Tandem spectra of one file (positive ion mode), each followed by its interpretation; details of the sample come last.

{"spectrum": 1, "precursorMz": 349.0536, "charge": "1+", "peak_list": [[138.0489, 3], [137.0662, 7], [137.0456, 100, "C5H5N4O+"], [136.0616, 58], [97.0283, 13, "C5H5O2+"]]}
-> Tentatively Inosine-5'-monophosphate, O=c1nc[nH]c2c1ncn2C1OC(COP(=O)(O)O)C(O)C1O (C10H13N4O8P, [M+H]+). Class: Purine nucleotides. Confidence 0.68. tR 19 s.
Structure candidates for C10H13N4O8P [M+H]+, most likely first: Inosine-5'-monophosphate, O=c1nc[nH]c2c1ncn2C1OC(COP(=O)(O)O)C(O)C1O (68%); none of these (32%)

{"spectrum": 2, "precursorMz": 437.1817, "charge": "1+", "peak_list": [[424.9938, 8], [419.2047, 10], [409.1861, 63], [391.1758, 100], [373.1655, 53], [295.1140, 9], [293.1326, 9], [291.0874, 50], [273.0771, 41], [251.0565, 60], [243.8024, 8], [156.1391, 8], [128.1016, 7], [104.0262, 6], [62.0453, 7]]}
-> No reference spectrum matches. No confident formula. Precursor loses CO to 409.1861, CH2O2 to 391.1758, CH2O2 + H2O to 373.1655. tR 264 s.

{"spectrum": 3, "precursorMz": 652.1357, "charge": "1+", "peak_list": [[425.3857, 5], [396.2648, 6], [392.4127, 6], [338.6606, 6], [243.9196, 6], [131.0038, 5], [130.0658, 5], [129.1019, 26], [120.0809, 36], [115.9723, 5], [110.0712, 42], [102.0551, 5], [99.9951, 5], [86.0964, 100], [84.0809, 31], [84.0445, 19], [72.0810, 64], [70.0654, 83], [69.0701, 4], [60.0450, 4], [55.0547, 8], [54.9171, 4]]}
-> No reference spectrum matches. No confident formula. Low-mass fragments fit 129.1019 C6H13N2O+, 120.0809 C8H10N+, 110.0712 C5H8N3+, 102.0551 C4H8NO2+, 86.0964 C5H12N+, 84.0809 C5H10N+, 84.0445 C4H6NO+, 72.0810 C4H10N+, 70.0654 C4H8N+, 55.0547 C4H7+. Commonly read as 120.0809 (phenylalanine immonium), 110.0712 (histidine immonium), 86.0964 (leucine or isoleucine immonium), though other structures fit. tR 284 s.

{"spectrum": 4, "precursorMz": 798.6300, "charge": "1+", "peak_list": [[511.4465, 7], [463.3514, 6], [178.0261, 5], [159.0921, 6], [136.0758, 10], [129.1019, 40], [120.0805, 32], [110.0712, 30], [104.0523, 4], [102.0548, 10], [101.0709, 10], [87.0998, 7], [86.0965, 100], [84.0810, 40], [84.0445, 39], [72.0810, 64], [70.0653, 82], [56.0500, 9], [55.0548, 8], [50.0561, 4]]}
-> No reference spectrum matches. No confident formula. Low-mass fragments fit 136.0758 C8H10NO+, 129.1019 C6H13N2O+, 120.0805 C8H10N+, 110.0712 C5H8N3+, 102.0548 C4H8NO2+, 101.0709 C4H9N2O+, 86.0965 C5H12N+, 84.0810 C5H10N+, 84.0445 C4H6NO+, 72.0810 C4H10N+, 70.0653 C4H8N+, 55.0548 C4H7+. Commonly read as 120.0805 (phenylalanine immonium), 110.0712 (histidine immonium), 86.0965 (leucine or isoleucine immonium), though other structures fit. tR 289 s.

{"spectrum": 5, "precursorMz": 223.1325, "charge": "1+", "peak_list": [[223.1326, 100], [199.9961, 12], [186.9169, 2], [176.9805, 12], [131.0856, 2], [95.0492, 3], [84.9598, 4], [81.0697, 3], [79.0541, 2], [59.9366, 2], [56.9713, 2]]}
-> Composition C13H19O3+; not identified further. This scan alone may not settle the call. tR 290 s.

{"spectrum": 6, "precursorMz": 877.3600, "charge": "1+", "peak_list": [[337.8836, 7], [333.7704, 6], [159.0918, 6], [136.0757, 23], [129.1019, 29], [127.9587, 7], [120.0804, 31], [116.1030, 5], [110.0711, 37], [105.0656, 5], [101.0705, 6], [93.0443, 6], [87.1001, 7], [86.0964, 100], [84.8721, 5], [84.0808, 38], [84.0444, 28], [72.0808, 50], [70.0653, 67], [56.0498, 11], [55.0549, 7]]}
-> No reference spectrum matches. No confident formula. Low-mass fragments fit 159.0918 C10H11N2+, 136.0757 C8H10NO+, 129.1019 C6H13N2O+, 120.0804 C8H10N+, 110.0711 C5H8N3+, 105.0656 C3H9N2O2+, 101.0705 C4H9N2O+, 93.0443 C5H5N2+, 86.0964 C5H12N+, 84.0808 C5H10N+, 84.0444 C4H6NO+, 72.0808 C4H10N+, 70.0653 C4H8N+, 56.0498 C3H6N+. Commonly read as 136.0757 (tyrosine immonium), 120.0804 (phenylalanine immonium), 110.0711 (histidine immonium), though other structures fit. tR 302 s.

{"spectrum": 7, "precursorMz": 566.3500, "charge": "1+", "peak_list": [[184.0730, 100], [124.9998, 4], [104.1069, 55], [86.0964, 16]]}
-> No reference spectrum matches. Formula candidates: C25H53NNaO11+ (score 0.24, explains 74%). Low-mass fragments fit 104.1069 C5H14NO+, 86.0964 C5H12N+. Commonly read as 104.1069 (choline), though other structures fit. tR 304 s.

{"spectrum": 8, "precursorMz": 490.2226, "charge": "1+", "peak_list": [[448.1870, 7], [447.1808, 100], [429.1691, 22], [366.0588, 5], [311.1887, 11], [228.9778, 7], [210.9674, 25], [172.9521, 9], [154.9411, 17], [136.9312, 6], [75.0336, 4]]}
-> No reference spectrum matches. Formula candidates: C24H37NNaO6S+ (score 0.31, explains 77%). tR 347 s.

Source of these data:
Source: Mus musculus
Mass spectrometer: Q Exactive
Preparation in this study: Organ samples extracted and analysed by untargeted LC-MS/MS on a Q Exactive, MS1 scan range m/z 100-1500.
Sample metadata: sex: female
Project: ABX 3D Mouse Plates 22-28
Keywords: 3DMouse
